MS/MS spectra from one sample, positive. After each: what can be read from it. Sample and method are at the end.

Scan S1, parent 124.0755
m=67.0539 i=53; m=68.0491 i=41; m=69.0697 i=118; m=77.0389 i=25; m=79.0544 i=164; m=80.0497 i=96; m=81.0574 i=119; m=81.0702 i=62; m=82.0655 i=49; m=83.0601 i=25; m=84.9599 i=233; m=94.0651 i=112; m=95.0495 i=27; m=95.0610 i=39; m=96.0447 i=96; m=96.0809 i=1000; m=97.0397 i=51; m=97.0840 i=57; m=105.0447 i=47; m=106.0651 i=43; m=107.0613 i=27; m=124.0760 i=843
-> Ion C7H10NO+, likely [M+H]+ of C7H9NO; structure open. Retention 5.0 min.
Peak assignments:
- m/z 67.0539 C5H7+ loss of C2H3NO
- m/z 68.0491 C4H6N+ loss of C3H4O
- m/z 69.0697 C5H9+ loss of C2HNO
- m/z 79.0544 C6H7+ loss of CH3NO
- m/z 80.0497 C5H6N+ loss of C2H4O
- m/z 81.0702 C6H9+ loss of HNCO
- m/z 82.0655 C5H8N+ loss of C2H2O
- m/z 94.0651 C6H8N+ loss of CH2O
- m/z 96.0447 C5H6NO+ loss of C2H4
- m/z 96.0809 C6H10N+ loss of CO
- m/z 106.0651 C7H8N+ loss of H2O
- m/z 124.0760 C7H10NO+ precursor

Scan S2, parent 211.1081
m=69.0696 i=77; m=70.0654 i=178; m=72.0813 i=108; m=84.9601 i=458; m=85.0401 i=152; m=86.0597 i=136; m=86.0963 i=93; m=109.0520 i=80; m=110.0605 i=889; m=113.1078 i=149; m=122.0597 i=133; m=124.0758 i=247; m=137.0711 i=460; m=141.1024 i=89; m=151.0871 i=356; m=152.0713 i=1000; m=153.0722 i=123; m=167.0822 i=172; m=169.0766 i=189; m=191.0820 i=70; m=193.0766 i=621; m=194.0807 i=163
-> [M+NH4]+ of C10H11NO3; best candidate, uncertain: Diacetamate, CC(=O)Nc1ccc(OC(C)=O)cc1. Retention 5.0 min.
Peak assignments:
- m/z 69.0696 C5H9+
- m/z 70.0654 C4H8N+
- m/z 72.0813 C4H10N+
- m/z 85.0401 C3H5N2O+
- m/z 86.0597 C4H8NO+
- m/z 86.0963 C5H12N+
- m/z 110.0605 C6H8NO+
- m/z 113.1078 C6H13N2+ loss of C4H2O3
- m/z 122.0597 C7H8NO+ loss of C3H7NO2
- m/z 124.0758 C7H10NO+ loss of C3H5NO2
- m/z 137.0711 C7H9N2O+ loss of C3H6O2
- m/z 141.1024 C7H13N2O+ loss of C3H2O2
- m/z 151.0871 C8H11N2O+ loss of C2H4O2
- m/z 152.0713 C8H10NO2+ loss of C2H5NO
- m/z 167.0822 C8H11N2O2+ loss of C2H4O
Ranked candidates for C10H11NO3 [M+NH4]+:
- Diacetamate, CC(=O)Nc1ccc(OC(C)=O)cc1, p=0.58
- not listed, p=0.42

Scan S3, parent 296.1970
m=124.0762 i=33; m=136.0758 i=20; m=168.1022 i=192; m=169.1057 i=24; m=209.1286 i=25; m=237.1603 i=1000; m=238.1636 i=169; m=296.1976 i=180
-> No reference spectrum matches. Tentative formulas, best first: C15H26N3O3+ (75% of fragment height). The first would be C15H25N3O3 as [M+H]+. If C15H26N3O3+: main product ions: 237.1603 C13H21N2O2+, 168.1022 C9H14NO2+. Retention 5.1 min.

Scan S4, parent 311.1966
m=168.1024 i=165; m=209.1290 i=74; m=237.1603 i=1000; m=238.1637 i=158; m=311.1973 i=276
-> Ion C16H27N2O4+, likely [M+H]+ of C16H26N2O4; structure open. Retention 5.2 min.
Peak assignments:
- m/z 168.1024 C9H14NO2+
- m/z 209.1290 C11H17N2O2+
- m/z 237.1603 C13H21N2O2+ loss of C3H6O2
- m/z 311.1973 C16H27N2O4+ precursor

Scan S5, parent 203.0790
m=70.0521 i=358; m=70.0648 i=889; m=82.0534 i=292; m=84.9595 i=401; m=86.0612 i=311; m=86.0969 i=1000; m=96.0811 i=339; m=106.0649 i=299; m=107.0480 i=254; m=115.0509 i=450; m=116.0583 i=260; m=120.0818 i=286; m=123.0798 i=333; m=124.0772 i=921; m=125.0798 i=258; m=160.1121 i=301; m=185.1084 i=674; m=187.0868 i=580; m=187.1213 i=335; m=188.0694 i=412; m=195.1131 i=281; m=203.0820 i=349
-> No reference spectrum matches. No confident formula. By mass alone: 115.0509 C4H7N2O2+, 106.0649 C7H8N+, 96.0811 C6H10N+, 70.0648 C4H8N+. Retention 5.2 min.

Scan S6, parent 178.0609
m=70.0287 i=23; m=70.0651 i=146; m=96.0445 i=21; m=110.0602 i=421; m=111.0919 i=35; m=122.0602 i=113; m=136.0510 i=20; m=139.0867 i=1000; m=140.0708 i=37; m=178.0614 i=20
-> Ion formula probably C8H8N3O2+. Some main peaks are unassigned, so the spectrum may be mixed. Retention 5.2 min.

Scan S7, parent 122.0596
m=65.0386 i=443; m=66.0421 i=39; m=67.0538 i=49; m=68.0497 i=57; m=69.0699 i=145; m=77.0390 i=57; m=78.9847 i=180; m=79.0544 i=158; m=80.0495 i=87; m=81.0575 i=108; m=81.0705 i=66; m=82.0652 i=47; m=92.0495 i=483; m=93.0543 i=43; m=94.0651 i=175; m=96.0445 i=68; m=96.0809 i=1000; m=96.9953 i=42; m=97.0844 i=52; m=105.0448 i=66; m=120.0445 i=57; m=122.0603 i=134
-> The ion is C7H8NO+. Retention 5.3 min.
Peak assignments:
- m/z 65.0386 C5H5+ loss of C2H3NO
- m/z 67.0538 C5H7+ loss of C2HNO
- m/z 68.0497 C4H6N+ loss of C3H2O
- m/z 77.0390 C6H5+ loss of CH3NO
- m/z 79.0544 C6H7+ loss of HNCO
- m/z 80.0495 C5H6N+ loss of C2H2O
- m/z 92.0495 C6H6N+ loss of CH2O
- m/z 94.0651 C6H8N+ loss of CO
- m/z 96.0445 C5H6NO+ loss of C2H2
- m/z 122.0603 C7H8NO+ precursor

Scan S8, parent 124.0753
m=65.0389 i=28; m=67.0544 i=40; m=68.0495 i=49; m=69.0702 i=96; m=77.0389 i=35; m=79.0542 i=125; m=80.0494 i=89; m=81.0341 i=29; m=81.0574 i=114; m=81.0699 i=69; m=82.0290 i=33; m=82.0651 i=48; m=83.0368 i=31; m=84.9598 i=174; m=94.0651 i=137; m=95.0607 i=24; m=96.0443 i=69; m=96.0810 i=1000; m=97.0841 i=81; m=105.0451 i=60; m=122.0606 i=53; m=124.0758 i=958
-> Ion C7H10NO+, likely [M+H]+ of C7H9NO; structure open. Retention 5.3 min.
Peak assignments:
- m/z 68.0495 C4H6N+ loss of C3H4O
- m/z 69.0702 C5H9+ loss of C2HNO
- m/z 79.0542 C6H7+ loss of CH3NO
- m/z 80.0494 C5H6N+ loss of C2H4O
- m/z 81.0699 C6H9+ loss of HNCO
- m/z 82.0651 C5H8N+ loss of C2H2O
- m/z 94.0651 C6H8N+ loss of CH2O
- m/z 96.0443 C5H6NO+ loss of C2H4
- m/z 96.0810 C6H10N+ loss of CO
- m/z 124.0758 C7H10NO+ precursor

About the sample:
Species: Streptomyces
MS platform: maXis
Preparation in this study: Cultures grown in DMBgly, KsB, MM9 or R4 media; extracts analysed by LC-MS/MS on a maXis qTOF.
Strain: SW4
Medium: R4
Study: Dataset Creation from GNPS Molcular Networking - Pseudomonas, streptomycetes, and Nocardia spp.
